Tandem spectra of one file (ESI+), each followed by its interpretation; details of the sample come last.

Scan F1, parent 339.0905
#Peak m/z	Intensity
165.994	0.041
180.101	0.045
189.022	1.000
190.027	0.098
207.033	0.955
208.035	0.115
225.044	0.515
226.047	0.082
Likely siloxane background ion. It comes off at 269 s.

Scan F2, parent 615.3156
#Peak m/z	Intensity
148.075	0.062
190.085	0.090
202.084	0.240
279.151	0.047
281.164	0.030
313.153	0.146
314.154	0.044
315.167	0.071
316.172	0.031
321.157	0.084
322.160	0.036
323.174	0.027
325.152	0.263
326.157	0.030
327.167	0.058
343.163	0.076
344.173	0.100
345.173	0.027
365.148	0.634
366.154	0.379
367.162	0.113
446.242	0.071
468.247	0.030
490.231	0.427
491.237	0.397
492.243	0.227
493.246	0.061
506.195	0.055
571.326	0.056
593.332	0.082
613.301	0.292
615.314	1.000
Tentatively Urobilinogen, CCC1=C(C)C(Cc2[nH]c(Cc3[nH]c(CC4NC(=O)C(C)=C4CC)c(C)c3CCC(=O)O)c(CCC(=O)O)c2C)NC1=O (C33H44N4O6, [M+Na]+). Class: Tetrapyrroles and derivatives. It comes off at 271 s.
Ranked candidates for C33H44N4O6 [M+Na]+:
  Urobilinogen, CCC1=C(C)C(Cc2[nH]c(Cc3[nH]c(CC4NC(=O)C(C)=C4CC)c(C)c3CCC(=O)O)c(CCC(=O)O)c2C)NC1=O (62%)
  CCC1=C(C)C(Cc2[nH]c(Cc3[nH]c(CC4NC(=O)C(CC)=C4C)c(C)c3CCC(=O)O)c(CCC(=O)O)c2C)NC1=O (5%)
  not listed (33%)
Peaks:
  m/z 202.084 C10H13NNaO2+
  m/z 281.164 C16H22N2NaO+
  m/z 313.153 C16H22N2NaO3+
  m/z 323.174 C18H24N2NaO2+
  m/z 343.163 C17H24N2NaO4+
  m/z 344.173 C20H23N3NaO+
  m/z 365.148 C19H22N2NaO4+
  m/z 366.154 C16H22N4O6+•
  m/z 446.242 C25H33N3NaO3+
  m/z 468.247 C24H35N3NaO5+
  m/z 490.231 C26H33N3NaO5+
  m/z 492.243 C32H32N2O3+•
  m/z 571.326 C32H44N4NaO4+ loss of CO2
  m/z 615.314 C33H44N4NaO6+ precursor

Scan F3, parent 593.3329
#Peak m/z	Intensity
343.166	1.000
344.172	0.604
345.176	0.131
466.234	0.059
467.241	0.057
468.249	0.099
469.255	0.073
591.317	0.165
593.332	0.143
Ion C33H45N4O6+, likely [M+H]+ of C33H44N4O6; structure open. Class: Tetrapyrroles and derivatives. It comes off at 272 s.
Ranked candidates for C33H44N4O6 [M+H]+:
  CCC1=C(C)C(=O)NC1CC1=NC(=Cc2[nH]c(CC3NC(=O)C(CC)C3C)c(C)c2CCC(=O)O)C(CCC(=O)O)=C1C (in silico) (12%)
  CCC=C(C)C(Cc1[nH]c(C=C2N=C(CC3NC(=O)C(C)=C3CC)C(C)=C2CCC(=O)O)c(CCC(=O)O)c1C)NC=O (4%)
  not listed (84%)
Peaks:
  m/z 343.166 C19H23N2O4+
  m/z 466.234 C26H32N3O5+
  m/z 468.249 C26H34N3O5+
  m/z 593.332 C33H45N4O6+ precursor

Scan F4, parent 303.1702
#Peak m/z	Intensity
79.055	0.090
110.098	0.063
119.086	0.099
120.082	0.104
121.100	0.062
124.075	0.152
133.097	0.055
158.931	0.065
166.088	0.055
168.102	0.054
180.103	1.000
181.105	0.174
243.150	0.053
Tentative composition C17H23N2O3+. May be an in-source fragment. It comes off at 277 s.
Peaks:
  m/z 79.055 C6H7+
  m/z 119.086 C9H11+
  m/z 124.075 C7H10NO+
  m/z 133.097 C5H13N2O2+
  m/z 168.102 C9H14NO2+
  m/z 180.103 C10H14NO2+
  m/z 243.150 C15H19N2O+ loss of C2H4O2

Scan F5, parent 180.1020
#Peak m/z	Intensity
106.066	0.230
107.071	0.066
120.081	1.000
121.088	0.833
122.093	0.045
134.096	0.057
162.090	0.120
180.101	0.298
Ion C10H14NO2+, likely [M+H]+ of C10H13NO2; structure open. Class: Pyridines and derivatives. It comes off at 279 s.
Peaks:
  m/z 106.066 C7H8N+ loss of C3H6O2
  m/z 120.081 C8H10N+ loss of C2H4O2
  m/z 121.088 C8H11N+•
  m/z 134.096 C9H12N+ loss of CH2O2
  m/z 162.090 C10H12NO+ loss of H2O
  m/z 180.101 C10H14NO2+ precursor

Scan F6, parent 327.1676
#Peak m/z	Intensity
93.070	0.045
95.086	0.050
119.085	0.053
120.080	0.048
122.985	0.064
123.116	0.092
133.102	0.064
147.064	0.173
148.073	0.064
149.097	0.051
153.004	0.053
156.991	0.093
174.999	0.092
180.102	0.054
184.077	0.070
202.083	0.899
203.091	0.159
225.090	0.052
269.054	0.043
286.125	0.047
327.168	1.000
Tentatively methyl (2S)-2-(cyclohexylcarbamoylamino)-3-phenylpropanoate, COC(=O)C(Cc1ccccc1)NC(=O)NC1CCCCC1 (C17H24N2O3, [M+Na]+). Another ion of the same compound would help confirm this. It comes off at 280 s.
Peaks:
  m/z 93.070 C7H9+
  m/z 95.086 C7H11+
  m/z 119.085 C9H11+
  m/z 133.102 C10H13+
  m/z 148.073 C7H11NNaO+
  m/z 149.097 C10H13O+
  m/z 180.102 C10H14NO2+
  m/z 202.083 C10H13NNaO2+
  m/z 225.090 C13H14NaO2+
  m/z 327.168 C17H24N2NaO3+ precursor

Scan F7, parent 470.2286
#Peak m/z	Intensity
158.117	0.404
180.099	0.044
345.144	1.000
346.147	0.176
Tentative composition C24H37O7S+. What was isolated is the M+1 isotope of that ion. It comes off at 285 s.

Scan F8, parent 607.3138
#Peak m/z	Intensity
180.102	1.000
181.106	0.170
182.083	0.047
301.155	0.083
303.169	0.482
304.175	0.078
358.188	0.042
Ion C33H43N4O7+, likely [M+H]+ of C33H42N4O7; structure open. Class: Tetrapyrroles and derivatives. It comes off at 288 s.
Peaks:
  m/z 180.102 C10H14NO2+
  m/z 301.155 C17H21N2O3+
  m/z 303.169 C17H23N2O3+

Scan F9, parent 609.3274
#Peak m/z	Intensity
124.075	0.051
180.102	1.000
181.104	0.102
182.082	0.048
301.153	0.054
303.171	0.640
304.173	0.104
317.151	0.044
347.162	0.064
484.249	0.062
Ion C33H45N4O7+, likely [M+H]+ of C33H44N4O7; structure open. It comes off at 290 s.
Ranked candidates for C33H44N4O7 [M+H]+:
  CCC1=C(C)C(Cc2[nH]c(Cc3[nH]c(CC4NC(=O)C(C)=C4CCO)c(C)c3CCC(=O)O)c(CCC(=O)O)c2C)NC1=O (30%)
  CC=C1C(=O)NC(Cc2[nH]c(Cc3[nH]c(=CC4NC(=O)C(C)C4CC)c(=CO)c3CCC(=O)O)c(CCC(=O)O)c2C)C1C (4%)
  CCC1C(=O)NC(Cc2[nH]c(Cc3[nH]c(C=C4NC(=O)C(C)C4CC)c(C)c3CCC(=O)O)c(CCC(=O)O)c2C)C1=CO (4%)
  not listed (62%)
Peaks:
  m/z 124.075 C7H10NO+
  m/z 180.102 C10H14NO2+
  m/z 182.082 C9H12NO3+
  m/z 303.171 C17H23N2O3+
  m/z 317.151 C17H21N2O4+
  m/z 484.249 C31H34NO4+

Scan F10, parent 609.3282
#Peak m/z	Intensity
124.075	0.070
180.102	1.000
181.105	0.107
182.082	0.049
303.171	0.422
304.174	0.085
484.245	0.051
Ion C33H45N4O7+, likely [M+H]+ of C33H44N4O7; structure open. Class: Tetrapyrroles and derivatives. It comes off at 291 s.
Ranked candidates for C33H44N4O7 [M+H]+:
  CCC1=C(C)C(Cc2[nH]c(Cc3[nH]c(CC4NC(=O)C(C)=C4CCO)c(C)c3CCC(=O)O)c(CCC(=O)O)c2C)NC1=O (30%)
  CC=C1C(=O)NC(Cc2[nH]c(Cc3[nH]c(=CC4NC(=O)C(C)C4CC)c(=CO)c3CCC(=O)O)c(CCC(=O)O)c2C)C1C (4%)
  CCC1C(=O)NC(Cc2[nH]c(Cc3[nH]c(C=C4NC(=O)C(C)C4CC)c(C)c3CCC(=O)O)c(CCC(=O)O)c2C)C1=CO (4%)
  not listed (62%)
Peaks:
  m/z 180.102 C10H14NO2+
  m/z 303.171 C17H23N2O3+
  m/z 484.245 C26H34N3O6+

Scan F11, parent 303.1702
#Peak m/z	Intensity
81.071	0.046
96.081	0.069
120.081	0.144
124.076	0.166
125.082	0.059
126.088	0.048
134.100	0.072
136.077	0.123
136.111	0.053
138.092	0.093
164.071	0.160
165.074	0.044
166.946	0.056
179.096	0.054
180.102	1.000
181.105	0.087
Tentatively CCC1=C(C)C(=O)NC1=Cc1[nH]c(C)c(CCC(=O)O)c1C or a related isomer (C17H22N2O3, [M+H]+). Class: Tetrapyrroles and derivatives. This scan alone may not settle the call. It comes off at 292 s.
Ranked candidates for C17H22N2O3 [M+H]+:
  CCC1=C(C)C(=O)NC1=Cc1[nH]c(C)c(CCC(=O)O)c1C (18%)
  CCC1=C(CC)C(=Cc2[nH]cc(CCC(=O)O)c2C)NC1=O (4%)
  CCC1=C(C)C(=O)NC1=Cc1cc(C)c(CCCC(=O)O)[nH]1 (3%)
  not listed (75%)
Peaks:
  m/z 81.071 C6H9+
  m/z 96.081 C6H10N+
  m/z 120.081 C8H10N+
  m/z 124.076 C7H10NO+
  m/z 136.111 C9H14N+
  m/z 138.092 C8H12NO+
  m/z 164.071 C9H10NO2+
  m/z 180.102 C10H14NO2+

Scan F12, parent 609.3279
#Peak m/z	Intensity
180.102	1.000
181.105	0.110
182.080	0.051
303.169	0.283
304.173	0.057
Ion C33H45N4O7+, likely [M+H]+ of C33H44N4O7; structure open. It comes off at 298 s.
Ranked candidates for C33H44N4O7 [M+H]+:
  CCC1=C(C)C(Cc2[nH]c(Cc3[nH]c(CC4NC(=O)C(C)=C4CCO)c(C)c3CCC(=O)O)c(CCC(=O)O)c2C)NC1=O (30%)
  CC=C1C(=O)NC(Cc2[nH]c(Cc3[nH]c(=CC4NC(=O)C(C)C4CC)c(=CO)c3CCC(=O)O)c(CCC(=O)O)c2C)C1C (4%)
  CCC1C(=O)NC(Cc2[nH]c(Cc3[nH]c(C=C4NC(=O)C(C)C4CC)c(C)c3CCC(=O)O)c(CCC(=O)O)c2C)C1=CO (4%)
  not listed (62%)
Peaks:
  m/z 180.102 C10H14NO2+

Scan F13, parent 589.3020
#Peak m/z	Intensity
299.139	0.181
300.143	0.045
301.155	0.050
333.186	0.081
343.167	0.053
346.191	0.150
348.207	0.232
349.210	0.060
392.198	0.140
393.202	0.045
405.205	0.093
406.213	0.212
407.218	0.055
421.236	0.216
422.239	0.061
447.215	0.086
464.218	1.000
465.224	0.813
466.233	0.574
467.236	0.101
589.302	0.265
Ion C33H41N4O6+, likely [M+H]+ of C33H40N4O6; structure open. It comes off at 299 s.
Ranked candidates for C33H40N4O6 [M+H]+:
  CC=C1C(=CC2=NC(=Cc3[nH]c(CC4NC(=O)C(CC)=C4C)c(C)c3CCC(=O)O)C(CCC(=O)O)=C2C)NC(=O)C1C (in silico) (13%)
  not listed (87%)
Peaks:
  m/z 299.139 C17H19N2O3+
  m/z 301.155 C17H21N2O3+
  m/z 333.186 C23H25O2+
  m/z 343.167 C19H23N2O4+
  m/z 346.191 C22H24N3O+
  m/z 348.207 C22H26N3O+
  m/z 392.198 C23H26N3O3+
  m/z 405.205 C26H29O4+
  m/z 406.213 C24H28N3O3+
  m/z 421.236 C25H31N3O3+•
  m/z 464.218 C26H30N3O5+
  m/z 466.233 C26H32N3O5+
  m/z 589.302 C33H41N4O6+ precursor

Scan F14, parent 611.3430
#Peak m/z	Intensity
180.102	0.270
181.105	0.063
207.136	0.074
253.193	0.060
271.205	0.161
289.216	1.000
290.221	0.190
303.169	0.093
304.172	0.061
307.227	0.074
Tentative composition C33H47N4O7+. This scan alone may not settle the call. It comes off at 302 s.
Peaks:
  m/z 180.102 C10H14NO2+
  m/z 271.205 C19H27O+
  m/z 289.216 C19H29O2+
  m/z 303.169 C17H23N2O3+
  m/z 307.227 C19H31O3+

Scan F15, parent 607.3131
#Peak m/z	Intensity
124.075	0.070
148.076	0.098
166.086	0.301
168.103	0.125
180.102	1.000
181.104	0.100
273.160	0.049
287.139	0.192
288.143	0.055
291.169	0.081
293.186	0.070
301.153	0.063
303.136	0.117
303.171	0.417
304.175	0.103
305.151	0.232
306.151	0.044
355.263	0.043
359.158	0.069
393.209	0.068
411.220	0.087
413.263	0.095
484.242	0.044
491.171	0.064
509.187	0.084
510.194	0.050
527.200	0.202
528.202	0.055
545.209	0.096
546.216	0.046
Ion C33H43N4O7+, likely [M+H]+ of C33H42N4O7; structure open. It comes off at 308 s.
Peaks:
  m/z 124.075 C7H10NO+
  m/z 148.076 C9H10NO+
  m/z 166.086 C9H12NO2+
  m/z 168.103 C9H14NO2+
  m/z 180.102 C10H14NO2+
  m/z 273.160 C16H21N2O2+
  m/z 287.139 C16H19N2O3+
  m/z 293.186 C16H25N2O3+
  m/z 303.136 C19H17N3O+•
  m/z 303.171 C17H23N2O3+
  m/z 305.151 C16H21N2O4+
  m/z 355.263 C24H35O2+

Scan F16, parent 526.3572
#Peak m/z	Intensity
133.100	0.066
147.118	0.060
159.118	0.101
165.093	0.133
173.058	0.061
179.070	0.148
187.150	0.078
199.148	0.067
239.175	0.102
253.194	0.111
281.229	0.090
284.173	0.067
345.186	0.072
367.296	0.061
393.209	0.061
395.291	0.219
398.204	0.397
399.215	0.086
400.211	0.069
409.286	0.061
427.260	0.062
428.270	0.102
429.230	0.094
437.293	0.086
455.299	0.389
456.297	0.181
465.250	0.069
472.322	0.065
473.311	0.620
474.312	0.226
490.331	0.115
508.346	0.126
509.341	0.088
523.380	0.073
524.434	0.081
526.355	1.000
Tentative composition C29H52NO5S+. This scan alone may not settle the call. It comes off at 311 s.

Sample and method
Species: Acinonyx jubatus
Acquired on: maXis
Material: feces
Method: C18 positive ESI maXis
Treatment: diet change to new meat diet
Health: healthy
Time: Pre-transition
Dataset: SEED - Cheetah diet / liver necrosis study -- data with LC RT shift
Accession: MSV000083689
